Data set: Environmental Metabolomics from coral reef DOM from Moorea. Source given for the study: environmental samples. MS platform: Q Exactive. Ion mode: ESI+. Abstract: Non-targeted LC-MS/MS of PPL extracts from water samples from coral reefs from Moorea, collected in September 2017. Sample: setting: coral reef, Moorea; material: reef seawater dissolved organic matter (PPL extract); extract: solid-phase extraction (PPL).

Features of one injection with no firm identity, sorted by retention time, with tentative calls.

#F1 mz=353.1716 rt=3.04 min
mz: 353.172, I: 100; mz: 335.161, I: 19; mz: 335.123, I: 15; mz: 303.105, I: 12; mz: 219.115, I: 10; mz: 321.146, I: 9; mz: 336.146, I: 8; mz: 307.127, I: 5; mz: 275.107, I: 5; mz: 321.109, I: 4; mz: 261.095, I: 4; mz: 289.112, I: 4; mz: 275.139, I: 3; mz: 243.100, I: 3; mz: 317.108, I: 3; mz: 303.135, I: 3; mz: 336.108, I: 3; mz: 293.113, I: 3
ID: Precursor loses H2O to 335.161, CH4O to 321.146.

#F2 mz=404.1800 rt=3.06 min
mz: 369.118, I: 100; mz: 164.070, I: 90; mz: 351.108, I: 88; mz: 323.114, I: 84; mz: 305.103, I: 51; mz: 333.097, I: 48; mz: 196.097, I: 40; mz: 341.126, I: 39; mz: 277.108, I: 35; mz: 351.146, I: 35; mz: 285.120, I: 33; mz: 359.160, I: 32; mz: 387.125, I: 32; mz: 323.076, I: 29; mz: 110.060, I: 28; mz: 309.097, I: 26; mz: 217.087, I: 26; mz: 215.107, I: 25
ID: Likely metal adduct ion.

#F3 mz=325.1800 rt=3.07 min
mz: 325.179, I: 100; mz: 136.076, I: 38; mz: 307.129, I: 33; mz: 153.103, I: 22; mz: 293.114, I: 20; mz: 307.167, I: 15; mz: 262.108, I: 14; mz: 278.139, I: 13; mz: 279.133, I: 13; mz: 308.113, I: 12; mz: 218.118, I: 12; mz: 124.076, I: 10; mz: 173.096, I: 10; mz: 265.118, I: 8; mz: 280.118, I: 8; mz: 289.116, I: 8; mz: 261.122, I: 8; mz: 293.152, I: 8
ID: Small ions: 153.103 C8H13N2O+, 136.076 C8H10NO+, 124.076 C7H10NO+. Often a marker: 136.076 (tyrosine immonium); isomers are possible.

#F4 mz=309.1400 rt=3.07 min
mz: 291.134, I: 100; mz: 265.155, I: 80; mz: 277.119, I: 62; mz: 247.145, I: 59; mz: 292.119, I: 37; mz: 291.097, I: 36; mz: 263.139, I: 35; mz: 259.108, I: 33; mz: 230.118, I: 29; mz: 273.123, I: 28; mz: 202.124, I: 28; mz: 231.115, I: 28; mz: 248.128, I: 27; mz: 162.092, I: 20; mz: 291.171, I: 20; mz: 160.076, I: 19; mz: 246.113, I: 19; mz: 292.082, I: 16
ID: Likely metal adduct ion.

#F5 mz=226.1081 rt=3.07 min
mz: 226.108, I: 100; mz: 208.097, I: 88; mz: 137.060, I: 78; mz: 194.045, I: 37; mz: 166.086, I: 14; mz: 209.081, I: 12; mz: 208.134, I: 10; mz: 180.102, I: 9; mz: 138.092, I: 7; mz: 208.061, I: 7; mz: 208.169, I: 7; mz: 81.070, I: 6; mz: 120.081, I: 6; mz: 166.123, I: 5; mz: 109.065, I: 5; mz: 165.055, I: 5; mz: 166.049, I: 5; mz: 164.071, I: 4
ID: Likely formula C11H15NO4 ([M+H]+, ion C11H16NO4+).
Fragment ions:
- 81.070 C6H9+
- 109.065 C7H9O+
- 120.081 C8H10N+
- 137.060 C8H9O2+
- 138.092 C8H12NO+
- 164.071 C9H10NO2+
- 165.055 C9H9O3+
- 166.049 C8H8NO3+
- 166.086 C9H12NO2+
- 180.102 C10H14NO2+
- 208.097 C11H14NO3+
- 209.081 C11H13O4+
- 226.108 C11H16NO4+ precursor

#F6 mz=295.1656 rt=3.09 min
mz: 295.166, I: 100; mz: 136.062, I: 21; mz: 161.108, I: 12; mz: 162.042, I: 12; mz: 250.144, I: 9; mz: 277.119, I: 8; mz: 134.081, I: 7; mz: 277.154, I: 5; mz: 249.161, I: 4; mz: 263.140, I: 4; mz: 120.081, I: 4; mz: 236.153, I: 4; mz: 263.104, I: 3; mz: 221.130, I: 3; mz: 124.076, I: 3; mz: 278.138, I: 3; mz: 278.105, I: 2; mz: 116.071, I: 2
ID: Best ion formula, uncertain: C15H23N2O4+. A better scan would help confirm this.
Fragment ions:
- 116.071 C5H10NO2+
- 120.081 C8H10N+
- 124.076 C7H10NO+
- 134.081 C5H12NO3+
- 161.108 C10H13N2+
- 236.153 C13H20N2O2+•
- 249.161 C14H21N2O2+
- 250.144 C14H20NO3+
- 263.140 C14H19N2O3+
- 277.154 C15H21N2O3+
- 295.166 C15H23N2O4+ precursor

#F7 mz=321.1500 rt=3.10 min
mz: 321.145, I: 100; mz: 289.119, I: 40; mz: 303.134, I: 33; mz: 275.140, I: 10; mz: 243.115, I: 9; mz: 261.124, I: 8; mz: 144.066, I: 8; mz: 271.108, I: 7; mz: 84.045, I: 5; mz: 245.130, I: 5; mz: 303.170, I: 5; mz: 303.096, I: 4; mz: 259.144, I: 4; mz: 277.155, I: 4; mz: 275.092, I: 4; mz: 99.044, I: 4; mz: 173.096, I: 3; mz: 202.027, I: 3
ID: Small ions: 144.066 C6H10NO3+, 99.044 C5H7O2+, 84.045 C4H6NO+.

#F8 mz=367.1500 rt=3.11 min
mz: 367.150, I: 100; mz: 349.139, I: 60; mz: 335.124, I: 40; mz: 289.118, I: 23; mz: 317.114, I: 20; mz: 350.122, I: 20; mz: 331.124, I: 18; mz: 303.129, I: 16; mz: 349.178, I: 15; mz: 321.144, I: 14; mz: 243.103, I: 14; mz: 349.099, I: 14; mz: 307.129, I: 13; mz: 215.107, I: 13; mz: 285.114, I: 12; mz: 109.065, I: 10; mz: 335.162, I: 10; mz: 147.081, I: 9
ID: Likely formula C17H22N2O7 ([M+H]+, ion C17H23N2O7+). A better scan would help confirm this.
Fragment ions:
- 109.065 C7H9O+
- 147.081 C10H11O+
- 215.107 C14H15O2+
- 243.103 C15H15O3+
- 307.129 C15H19N2O5+
- 317.114 C16H17N2O5+
- 321.144 C16H21N2O5+
- 335.124 C16H19N2O6+
- 367.150 C17H23N2O7+ precursor
